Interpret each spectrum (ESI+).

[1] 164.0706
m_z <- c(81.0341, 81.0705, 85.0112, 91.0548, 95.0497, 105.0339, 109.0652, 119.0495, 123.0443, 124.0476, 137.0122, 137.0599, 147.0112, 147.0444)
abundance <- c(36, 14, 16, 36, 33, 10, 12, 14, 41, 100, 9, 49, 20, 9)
annotation <- c("C5H5O+", "C6H9+", NA, "C7H7+", "C6H7O+", "C7H5O+", "C7H9O+", "C8H7O+", "C7H7O2+", NA, NA, "C8H9O2+", NA, "C9H7O2+")
Which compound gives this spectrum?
Tentative composition C9H10NO2+. (p = 0.84). Retention 203 s.

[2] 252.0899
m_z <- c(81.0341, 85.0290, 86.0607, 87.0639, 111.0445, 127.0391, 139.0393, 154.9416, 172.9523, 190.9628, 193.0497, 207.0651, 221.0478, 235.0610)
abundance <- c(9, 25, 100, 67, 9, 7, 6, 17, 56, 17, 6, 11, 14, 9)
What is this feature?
Neutral losses: CH5N to 221.0478. By mass alone: 86.0607 C4H8NO+, 85.0290 C4H5O2+, 81.0341 C5H5O+. Retention 216 s.

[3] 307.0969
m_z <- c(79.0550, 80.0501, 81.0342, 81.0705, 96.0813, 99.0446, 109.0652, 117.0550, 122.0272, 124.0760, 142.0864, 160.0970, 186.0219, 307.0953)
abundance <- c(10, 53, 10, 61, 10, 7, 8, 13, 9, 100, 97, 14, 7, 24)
annotation <- c("C6H7+", "C5H6N+", "C5H5O+", "C6H9+", "C6H10N+", "C5H7O2+", "C7H9O+", "C5H9O3+", "C3H8NO2S+", "C7H10NO+", "C7H12NO2+", "C7H14NO3+", "C7H8NO3S+", "C11H19N2O6S+ precursor")
What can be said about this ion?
Ion C11H19N2O6S+, likely [M+H]+ of C11H18N2O6S; structure open. Likely class: Carboxylic acids and derivatives. (p = 0.85). Retention 219 s.

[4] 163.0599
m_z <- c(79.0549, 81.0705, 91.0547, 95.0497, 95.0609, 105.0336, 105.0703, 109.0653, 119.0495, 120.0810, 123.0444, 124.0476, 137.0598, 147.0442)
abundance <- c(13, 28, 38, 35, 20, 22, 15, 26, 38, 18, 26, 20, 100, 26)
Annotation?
By mass alone: 109.0653 C7H9O+, 105.0703 C8H9+, 95.0609 C5H7N2+, 95.0497 C6H7O+, 91.0547 C7H7+. Possible markers: 91.0547 (benzyl or tropylium). Retention 219 s.

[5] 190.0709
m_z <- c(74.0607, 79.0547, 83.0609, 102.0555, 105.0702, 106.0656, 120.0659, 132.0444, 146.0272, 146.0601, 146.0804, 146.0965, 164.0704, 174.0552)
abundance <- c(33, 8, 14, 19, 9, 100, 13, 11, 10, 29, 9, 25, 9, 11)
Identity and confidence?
The ion is C7H12NO5+. A better scan would help confirm this. Retention 221 s.

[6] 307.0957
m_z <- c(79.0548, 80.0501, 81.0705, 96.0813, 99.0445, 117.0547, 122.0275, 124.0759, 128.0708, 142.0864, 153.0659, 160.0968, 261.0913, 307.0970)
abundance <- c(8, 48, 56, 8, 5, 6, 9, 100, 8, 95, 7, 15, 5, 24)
annotation <- c("C6H7+", "C5H6N+", "C6H9+", "C6H10N+", "C5H7O2+", "C5H9O3+", "C3H8NO2S+", "C7H10NO+", "C6H10NO2+", "C7H12NO2+", "C7H9N2O2+", "C7H14NO3+", "C10H17N2O4S+", "C11H19N2O6S+ precursor")
Annotation?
Ion C11H19N2O6S+, likely [M+H]+ of C11H18N2O6S; structure open. Likely class: Carboxylic acids and derivatives. (p = 0.85). Retention 224 s.

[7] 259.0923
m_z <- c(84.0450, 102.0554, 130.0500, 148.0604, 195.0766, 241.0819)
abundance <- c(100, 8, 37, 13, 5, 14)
annotation <- c("C4H6NO+", "C4H8NO2+", "C5H8NO3+", "C5H10NO4+", "C9H11N2O3+", "C10H13N2O5+")
Best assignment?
Tentatively Glu-glu, NC(CCC(=O)O)C(=O)NC(CCC(=O)O)C(=O)O or a related isomer (C10H16N2O7, [M+H-H2O]+). Likely class: Carboxylic acids and derivatives. (p = 0.54). Retention 226 s.
Structure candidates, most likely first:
  54% Glu-glu, NC(CCC(=O)O)C(=O)NC(CCC(=O)O)C(=O)O as [M+H-H2O]+
  17% PyroGlu-Glu, O=C(O)CCC(NC(=O)C1CCC(=O)N1)C(=O)O as [M+H]+
  8% .gamma.-Glutamyl-L-glutamic Acid, NC(CCC(=O)NC(CCC(=O)O)C(=O)O)C(=O)O as [M+H-H2O]+
  21% other

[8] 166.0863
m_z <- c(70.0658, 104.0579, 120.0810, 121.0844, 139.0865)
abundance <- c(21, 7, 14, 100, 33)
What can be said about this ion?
Ion C9H12NO2+, likely [M+H]+ of C9H11NO2; structure open. Much of the strong signal is not assigned to this ion. Retention 232 s.

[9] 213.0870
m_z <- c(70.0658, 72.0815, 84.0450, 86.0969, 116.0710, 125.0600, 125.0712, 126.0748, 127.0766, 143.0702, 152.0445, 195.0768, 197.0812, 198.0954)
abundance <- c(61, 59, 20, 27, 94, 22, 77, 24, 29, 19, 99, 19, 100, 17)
annotation <- c("C4H8N+", "C4H10N+", "C4H6NO+", NA, "C5H10NO2+", "C7H9O2+", "C6H9N2O+", NA, "C7H11O2+", "C7H11O3+", NA, "C9H11N2O3+", NA, NA)
Identity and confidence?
Tentative composition C9H13N2O4+. (p = 0.65). Retention 234 s.

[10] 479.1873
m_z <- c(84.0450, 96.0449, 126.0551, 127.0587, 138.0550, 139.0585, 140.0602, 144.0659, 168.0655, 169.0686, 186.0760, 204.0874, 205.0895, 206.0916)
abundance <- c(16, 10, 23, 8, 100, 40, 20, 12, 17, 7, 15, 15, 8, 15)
annotation <- c("C4H6NO+", "C5H6NO+", "C6H8NO2+", NA, "C7H8NO2+", NA, NA, "C6H10NO3+", "C8H10NO3+", NA, "C8H12NO4+", "C8H14NO5+", NA, NA)
What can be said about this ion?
Likely (NAG)(NAM)-None, CC(=O)NC1C(OC2C(CO)OC(O)C(NC(C)=O)C2OC(C)C(=O)O)OC(CO)C(O)C1O or a close isomer (C19H32N2O13, [M+H-H2O]+). Likely class: Organooxygen compounds. (p = 0.78). Retention 235 s.
Structure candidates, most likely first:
  12% (NAG)(NAM)-None, CC(=O)NC1C(OC2C(CO)OC(O)C(NC(C)=O)C2OC(C)C(=O)O)OC(CO)C(O)C1O as [M+H-H2O]+
  4% (NAG)(anNAM)-None, CC(=O)NC1C(OC2C3COC(O3)C(NC(C)=O)C2OC(C)C(=O)O)OC(CO)C(O)C1O as [M+H]+
  84% other

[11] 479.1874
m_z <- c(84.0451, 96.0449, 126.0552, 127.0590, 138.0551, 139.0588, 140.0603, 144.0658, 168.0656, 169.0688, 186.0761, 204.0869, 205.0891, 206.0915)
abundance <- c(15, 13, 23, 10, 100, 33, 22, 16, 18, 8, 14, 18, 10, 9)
annotation <- c("C4H6NO+", "C5H6NO+", "C6H8NO2+", NA, "C7H8NO2+", NA, NA, "C6H10NO3+", "C8H10NO3+", NA, "C8H12NO4+", "C8H14NO5+", "C15H11N+•", NA)
Which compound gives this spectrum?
Likely (NAG)(NAM)-None, CC(=O)NC1C(OC2C(CO)OC(O)C(NC(C)=O)C2OC(C)C(=O)O)OC(CO)C(O)C1O or a close isomer (C19H32N2O13, [M+H-H2O]+). Likely class: Organooxygen compounds. (p = 0.78). Retention 237 s.
Structure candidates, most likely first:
  12% (NAG)(NAM)-None, CC(=O)NC1C(OC2C(CO)OC(O)C(NC(C)=O)C2OC(C)C(=O)O)OC(CO)C(O)C1O as [M+H-H2O]+
  4% (NAG)(anNAM)-None, CC(=O)NC1C(OC2C3COC(O3)C(NC(C)=O)C2OC(C)C(=O)O)OC(CO)C(O)C1O as [M+H]+
  84% other

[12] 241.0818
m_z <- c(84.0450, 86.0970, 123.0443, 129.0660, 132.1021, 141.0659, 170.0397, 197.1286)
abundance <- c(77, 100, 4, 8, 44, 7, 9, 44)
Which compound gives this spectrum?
The ion is C10H13N2O5+. A better scan would help confirm this. Retention 238 s.

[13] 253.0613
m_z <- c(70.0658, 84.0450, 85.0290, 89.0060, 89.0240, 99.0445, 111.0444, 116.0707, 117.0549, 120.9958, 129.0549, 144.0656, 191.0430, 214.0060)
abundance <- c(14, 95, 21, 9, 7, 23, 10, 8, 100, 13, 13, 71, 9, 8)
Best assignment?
By mass alone: 116.0707 C5H10NO2+, 111.0444 C6H7O2+, 99.0445 C5H7O2+, 85.0290 C4H5O2+, 84.0450 C4H6NO+. Possible markers: 84.0450 (glutamate or glutamine fragment). Retention 242 s.

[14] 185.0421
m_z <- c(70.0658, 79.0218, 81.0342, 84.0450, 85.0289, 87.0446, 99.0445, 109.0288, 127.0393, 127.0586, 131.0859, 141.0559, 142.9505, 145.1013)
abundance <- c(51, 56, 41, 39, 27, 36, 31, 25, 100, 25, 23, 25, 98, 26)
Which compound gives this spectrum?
By mass alone: 99.0445 C5H7O2+, 87.0446 C4H7O2+, 85.0289 C4H5O2+. Retention 247 s.

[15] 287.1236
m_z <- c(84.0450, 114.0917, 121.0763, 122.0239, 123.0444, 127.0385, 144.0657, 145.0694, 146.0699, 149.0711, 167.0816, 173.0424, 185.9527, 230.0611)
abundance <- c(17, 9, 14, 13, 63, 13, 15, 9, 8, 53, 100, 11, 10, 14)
annotation <- c("C4H6NO+", "C6H12NO+", "C7H9N2+", "C6H4NO2+", "C7H7O2+", "C6H7O3+", "C6H10NO3+", NA, NA, "C8H9N2O+", "C8H11N2O2+", NA, NA, NA)
Annotation?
Ion C12H19N2O6+, likely [M+H]+ of C12H18N2O6; structure open. A better scan would help confirm this. (p = 0.86). Retention 247 s.

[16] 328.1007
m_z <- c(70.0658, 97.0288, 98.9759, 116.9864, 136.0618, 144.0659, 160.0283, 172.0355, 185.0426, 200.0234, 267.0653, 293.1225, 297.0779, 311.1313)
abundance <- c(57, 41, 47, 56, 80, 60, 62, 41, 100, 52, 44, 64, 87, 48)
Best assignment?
By mass alone: 144.0659 C6H10NO3+, 136.0618 C5H6N5+, 97.0288 C5H5O2+. Possible markers: 136.0618 (protonated adenine). Retention 250 s.

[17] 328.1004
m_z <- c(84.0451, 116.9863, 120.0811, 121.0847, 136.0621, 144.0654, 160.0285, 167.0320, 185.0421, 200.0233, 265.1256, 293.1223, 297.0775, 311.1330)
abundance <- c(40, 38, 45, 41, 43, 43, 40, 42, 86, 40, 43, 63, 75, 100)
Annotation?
Tentative composition C12H19NNaO8+. This ion alone may not settle the call. Retention 250 s.

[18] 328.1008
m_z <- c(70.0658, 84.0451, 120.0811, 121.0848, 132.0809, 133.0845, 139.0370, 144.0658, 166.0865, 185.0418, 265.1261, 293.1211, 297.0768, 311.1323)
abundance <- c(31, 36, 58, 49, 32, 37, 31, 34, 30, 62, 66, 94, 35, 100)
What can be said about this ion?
By mass alone: 144.0658 C6H10NO3+, 132.0809 C9H10N+, 120.0811 C8H10N+. Possible markers: 120.0811 (phenylalanine immonium). Retention 251 s.

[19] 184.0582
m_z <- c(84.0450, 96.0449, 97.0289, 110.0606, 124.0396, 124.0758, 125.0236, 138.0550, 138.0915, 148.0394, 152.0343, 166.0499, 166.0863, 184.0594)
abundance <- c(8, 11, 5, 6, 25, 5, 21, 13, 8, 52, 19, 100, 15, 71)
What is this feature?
The ion is C6H11NNaO4+. This ion alone may not settle the call. Retention 253 s.

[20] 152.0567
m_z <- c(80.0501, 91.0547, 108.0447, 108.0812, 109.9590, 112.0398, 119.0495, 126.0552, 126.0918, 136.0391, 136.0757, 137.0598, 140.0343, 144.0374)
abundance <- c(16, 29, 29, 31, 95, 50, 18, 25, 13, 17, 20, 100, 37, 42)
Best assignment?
Tentative composition C5H6N5O+. A better scan would help confirm this. Much of the strong signal is not assigned to this ion. Retention 253 s.

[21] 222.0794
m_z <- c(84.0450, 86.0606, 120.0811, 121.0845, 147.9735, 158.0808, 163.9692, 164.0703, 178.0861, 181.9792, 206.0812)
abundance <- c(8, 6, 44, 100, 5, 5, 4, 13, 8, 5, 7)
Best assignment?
The ion is C8H16NO4S+. A better scan would help confirm this. Retention 258 s.

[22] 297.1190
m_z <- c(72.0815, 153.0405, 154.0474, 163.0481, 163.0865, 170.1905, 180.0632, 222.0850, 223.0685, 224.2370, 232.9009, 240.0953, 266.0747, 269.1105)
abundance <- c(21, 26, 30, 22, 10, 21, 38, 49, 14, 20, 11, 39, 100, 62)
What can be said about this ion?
By mass alone: 163.0865 C9H11N2O+. Retention 262 s.

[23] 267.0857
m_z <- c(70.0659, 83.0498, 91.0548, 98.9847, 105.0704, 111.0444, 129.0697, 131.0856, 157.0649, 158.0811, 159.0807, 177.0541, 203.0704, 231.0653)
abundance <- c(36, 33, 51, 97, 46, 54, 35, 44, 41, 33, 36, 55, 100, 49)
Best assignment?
Neutral losses: 2 H2O to 231.0653, CH2O2 + H2O to 203.0704, C6H8O6 to 91.0548. By mass alone: 158.0811 C7H12NO3+, 131.0856 C10H11+, 111.0444 C6H7O2+, 105.0704 C8H9+, 91.0548 C7H7+, 83.0498 C5H7O+. Possible markers: 91.0548 (benzyl or tropylium). Retention 268 s.

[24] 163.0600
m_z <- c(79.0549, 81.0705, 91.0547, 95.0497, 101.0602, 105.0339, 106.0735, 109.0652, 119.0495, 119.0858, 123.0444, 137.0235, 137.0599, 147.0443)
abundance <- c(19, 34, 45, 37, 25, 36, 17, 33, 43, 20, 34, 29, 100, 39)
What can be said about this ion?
Tentative composition C6H11O5+. A better scan would help confirm this. Much of the strong signal is not assigned to this ion. Retention 283 s.

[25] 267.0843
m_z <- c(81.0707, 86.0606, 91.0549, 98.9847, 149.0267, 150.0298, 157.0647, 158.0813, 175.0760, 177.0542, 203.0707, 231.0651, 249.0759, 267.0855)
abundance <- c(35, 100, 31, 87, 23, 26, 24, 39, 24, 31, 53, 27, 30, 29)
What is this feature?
By mass alone: 158.0813 C7H12NO3+, 157.0647 C11H9O+, 150.0298 C6H4N3O2+, 91.0549 C7H7+, 86.0606 C4H8NO+. Possible markers: 91.0549 (benzyl or tropylium). Retention 285 s.

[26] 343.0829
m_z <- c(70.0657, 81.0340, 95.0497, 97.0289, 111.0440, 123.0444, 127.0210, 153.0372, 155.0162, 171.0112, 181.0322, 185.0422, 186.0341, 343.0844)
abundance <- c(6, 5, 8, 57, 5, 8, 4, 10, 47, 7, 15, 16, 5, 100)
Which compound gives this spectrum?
By mass alone: 123.0444 C7H7O2+, 111.0440 C6H7O2+, 97.0289 C5H5O2+, 95.0497 C6H7O+, 81.0340 C5H5O+, 70.0657 C4H8N+. Retention 287 s.

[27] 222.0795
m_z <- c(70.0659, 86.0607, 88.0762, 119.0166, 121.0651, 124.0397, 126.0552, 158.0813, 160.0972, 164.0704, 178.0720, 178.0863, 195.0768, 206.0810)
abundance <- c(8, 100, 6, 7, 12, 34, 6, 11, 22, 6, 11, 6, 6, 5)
annotation <- c("C4H8N+", "C4H8NO+", "C4H10NO+", "C4H7O2S+", "C8H9O+", "C6H6NO2+", "C6H8NO2+", "C7H12NO3+", "C7H14NO3+", NA, NA, NA, NA, NA)
What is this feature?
Ion C8H16NO4S+, likely [M+H]+ of C8H15NO4S; structure open. A better scan would help confirm this. (p = 0.74). Retention 289 s.

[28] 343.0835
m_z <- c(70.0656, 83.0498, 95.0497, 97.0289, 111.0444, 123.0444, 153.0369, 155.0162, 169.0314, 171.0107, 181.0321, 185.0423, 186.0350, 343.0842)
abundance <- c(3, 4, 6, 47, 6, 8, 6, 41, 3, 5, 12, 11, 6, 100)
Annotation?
Neutral losses: C6H10O5 to 181.0321. By mass alone: 123.0444 C7H7O2+, 111.0444 C6H7O2+, 97.0289 C5H5O2+, 95.0497 C6H7O+, 70.0656 C4H8N+. Retention 291 s.

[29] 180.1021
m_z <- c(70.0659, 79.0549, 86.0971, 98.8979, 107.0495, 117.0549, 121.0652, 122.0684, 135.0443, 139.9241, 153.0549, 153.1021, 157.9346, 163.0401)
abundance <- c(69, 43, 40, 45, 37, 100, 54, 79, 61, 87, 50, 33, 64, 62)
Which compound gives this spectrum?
The ion is C10H14NO2+. Much of the strong signal is not assigned to this ion. Retention 292 s.

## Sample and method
Study organism: Streptomyces
MS platform: Q Exactive
Extract: methanol
Genotype: wild type
Study: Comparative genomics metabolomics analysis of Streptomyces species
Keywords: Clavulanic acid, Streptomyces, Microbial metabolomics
